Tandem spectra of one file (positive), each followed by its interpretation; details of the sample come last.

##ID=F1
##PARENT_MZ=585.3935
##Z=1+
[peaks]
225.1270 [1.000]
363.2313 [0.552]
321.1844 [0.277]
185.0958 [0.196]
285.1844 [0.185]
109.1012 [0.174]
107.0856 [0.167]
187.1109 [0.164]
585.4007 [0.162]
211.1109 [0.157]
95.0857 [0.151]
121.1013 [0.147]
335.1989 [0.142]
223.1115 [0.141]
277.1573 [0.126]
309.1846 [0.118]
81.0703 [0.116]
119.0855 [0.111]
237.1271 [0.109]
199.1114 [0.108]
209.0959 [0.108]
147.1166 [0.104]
Fragments with one fitting formula: 147.1166 C11H15+, 121.1013 C9H13+, 119.0855 C9H11+, 109.1012 C8H13+, 107.0856 C8H11+, 95.0857 C7H11+, 81.0703 C6H9+. No formula scored well. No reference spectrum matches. Eluted at 385 s.

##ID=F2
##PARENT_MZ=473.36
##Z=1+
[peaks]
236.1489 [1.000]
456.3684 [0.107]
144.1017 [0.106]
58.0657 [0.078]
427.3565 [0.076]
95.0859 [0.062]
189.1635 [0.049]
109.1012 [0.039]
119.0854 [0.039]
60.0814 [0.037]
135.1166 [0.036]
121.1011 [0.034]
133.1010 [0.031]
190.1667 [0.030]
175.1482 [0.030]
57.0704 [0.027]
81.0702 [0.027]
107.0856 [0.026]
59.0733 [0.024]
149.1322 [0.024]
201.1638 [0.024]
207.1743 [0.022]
Fragments with one fitting formula: 144.1017 C7H14NO2+, 95.0859 C7H11+, 58.0657 C3H8N+. No formula scored well. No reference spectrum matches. Eluted at 382 s.

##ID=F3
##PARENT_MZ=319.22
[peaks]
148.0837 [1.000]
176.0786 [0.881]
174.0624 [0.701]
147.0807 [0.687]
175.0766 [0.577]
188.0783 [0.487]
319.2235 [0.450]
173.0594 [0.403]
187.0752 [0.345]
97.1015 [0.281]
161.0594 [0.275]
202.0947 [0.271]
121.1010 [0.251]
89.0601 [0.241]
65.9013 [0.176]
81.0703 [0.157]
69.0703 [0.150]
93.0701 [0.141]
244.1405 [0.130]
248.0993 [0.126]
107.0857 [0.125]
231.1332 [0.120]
Fragments with one fitting formula: 121.1010 C9H13+, 107.0857 C8H11+, 97.1015 C7H13+, 93.0701 C7H9+, 89.0601 C4H9O2+, 81.0703 C6H9+, 69.0703 C5H9+. Often a marker: 89.0601 (polyethylene glycol unit); isomers are possible. No formula scored well. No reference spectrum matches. Eluted at 386 s.

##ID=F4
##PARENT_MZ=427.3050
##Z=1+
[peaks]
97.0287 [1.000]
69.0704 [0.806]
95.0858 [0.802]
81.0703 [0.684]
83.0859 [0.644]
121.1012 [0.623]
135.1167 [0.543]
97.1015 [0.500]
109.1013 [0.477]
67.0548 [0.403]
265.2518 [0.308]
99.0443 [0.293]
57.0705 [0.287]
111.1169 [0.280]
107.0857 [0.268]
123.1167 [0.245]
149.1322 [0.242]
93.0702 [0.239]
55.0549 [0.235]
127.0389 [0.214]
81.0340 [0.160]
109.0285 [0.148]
Fragments with one fitting formula: 149.1322 C11H17+, 135.1167 C10H15+, 127.0389 C6H7O3+, 123.1167 C9H15+, 121.1012 C9H13+, 111.1169 C8H15+, 109.1013 C8H13+, 109.0285 C6H5O2+, 107.0857 C8H11+, 99.0443 C5H7O2+, 97.1015 C7H13+, 97.0287 C5H5O2+, 95.0858 C7H11+, 93.0702 C7H9+, 83.0859 C6H11+, 81.0703 C6H9+, 81.0340 C5H5O+, 69.0704 C5H9+, 67.0548 C5H7+. No formula scored well. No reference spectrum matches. Eluted at 385 s.

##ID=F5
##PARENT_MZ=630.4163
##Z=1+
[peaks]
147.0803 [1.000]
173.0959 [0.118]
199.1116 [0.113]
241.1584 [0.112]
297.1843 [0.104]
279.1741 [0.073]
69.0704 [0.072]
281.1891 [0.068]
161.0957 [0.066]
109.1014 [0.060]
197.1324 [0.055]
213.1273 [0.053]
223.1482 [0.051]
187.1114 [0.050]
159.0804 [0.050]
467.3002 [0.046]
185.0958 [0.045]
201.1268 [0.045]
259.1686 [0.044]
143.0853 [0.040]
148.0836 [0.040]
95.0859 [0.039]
Fragments with one fitting formula: 109.1014 C8H13+, 69.0704 C5H9+. No formula scored well. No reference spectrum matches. Eluted at 385 s.

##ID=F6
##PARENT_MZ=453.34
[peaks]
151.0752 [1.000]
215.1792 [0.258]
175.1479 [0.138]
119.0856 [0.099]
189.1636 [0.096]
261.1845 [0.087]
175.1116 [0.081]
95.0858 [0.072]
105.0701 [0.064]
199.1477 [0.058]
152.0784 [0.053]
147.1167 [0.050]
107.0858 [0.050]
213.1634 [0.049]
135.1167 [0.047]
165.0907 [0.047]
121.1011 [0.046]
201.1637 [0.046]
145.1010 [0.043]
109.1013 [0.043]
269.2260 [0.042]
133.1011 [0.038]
Fragments with one fitting formula: 147.1167 C11H15+, 119.0856 C9H11+, 105.0701 C8H9+, 95.0858 C7H11+. No formula scored well. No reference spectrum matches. Eluted at 382 s.

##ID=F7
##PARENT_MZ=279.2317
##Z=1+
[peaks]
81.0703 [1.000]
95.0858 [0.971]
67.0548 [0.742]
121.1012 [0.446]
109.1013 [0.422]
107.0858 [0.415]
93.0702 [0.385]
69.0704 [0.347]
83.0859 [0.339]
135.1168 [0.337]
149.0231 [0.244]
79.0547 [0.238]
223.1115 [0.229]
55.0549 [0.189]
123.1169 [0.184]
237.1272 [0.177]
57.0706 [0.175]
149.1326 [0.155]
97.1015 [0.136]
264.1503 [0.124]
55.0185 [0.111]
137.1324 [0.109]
Fragments with one fitting formula: 149.1326 C11H17+, 137.1324 C10H17+, 135.1168 C10H15+, 123.1169 C9H15+, 121.1012 C9H13+, 109.1013 C8H13+, 107.0858 C8H11+, 97.1015 C7H13+, 95.0858 C7H11+, 93.0702 C7H9+, 83.0859 C6H11+, 81.0703 C6H9+, 79.0547 C6H7+, 69.0704 C5H9+, 67.0548 C5H7+. No formula scored well. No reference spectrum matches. Eluted at 385 s.

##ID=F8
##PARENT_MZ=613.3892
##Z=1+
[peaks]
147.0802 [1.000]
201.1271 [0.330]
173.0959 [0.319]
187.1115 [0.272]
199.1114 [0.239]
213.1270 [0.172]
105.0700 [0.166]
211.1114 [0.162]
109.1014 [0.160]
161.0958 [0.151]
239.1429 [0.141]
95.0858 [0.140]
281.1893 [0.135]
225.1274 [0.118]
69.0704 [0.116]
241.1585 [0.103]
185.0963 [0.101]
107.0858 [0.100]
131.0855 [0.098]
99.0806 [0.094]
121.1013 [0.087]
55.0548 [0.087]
Fragments with one fitting formula: 131.0855 C10H11+, 121.1013 C9H13+, 109.1014 C8H13+, 107.0858 C8H11+, 105.0700 C8H9+, 99.0806 C6H11O+, 95.0858 C7H11+, 69.0704 C5H9+, 55.0548 C4H7+. No formula scored well. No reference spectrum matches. Eluted at 383 s.

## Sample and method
Species: Euphorbiaceae
MS platform: Q-Exactive Plus
Preparation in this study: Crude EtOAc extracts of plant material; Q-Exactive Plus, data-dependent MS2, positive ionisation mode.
Material: plant crude extract
Setting: New Caledonia
Extract: ethyl acetate
Method: Q-Exactive Plus, ddMS2, positive mode
Data set: New Caledonian Euphorbiaceae part1
